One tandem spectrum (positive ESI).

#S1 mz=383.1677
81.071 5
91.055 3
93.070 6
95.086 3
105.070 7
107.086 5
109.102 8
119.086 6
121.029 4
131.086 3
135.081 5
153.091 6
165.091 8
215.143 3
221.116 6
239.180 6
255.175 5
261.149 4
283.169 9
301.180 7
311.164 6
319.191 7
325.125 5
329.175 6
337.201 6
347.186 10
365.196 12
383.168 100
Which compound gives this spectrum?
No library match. Formula: undetermined. Precursor loses C6H10O5 to 221.116. By mass alone: 135.081 C9H11O+, 131.086 C10H11+, 119.086 C9H11+, 109.102 C8H13+, 107.086 C8H11+, 105.070 C8H9+, 95.086 C7H11+, 93.070 C7H9+, 91.055 C7H7+, 81.071 C6H9+. Possible markers: 91.055 (benzyl or tropylium). Collision energy 27.5.

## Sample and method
Species named by the depositors: Salix chienii
MS platform: Q Exactive
Project: Reference metabolome of Salix chienii, several tissues, redundant spectra removed
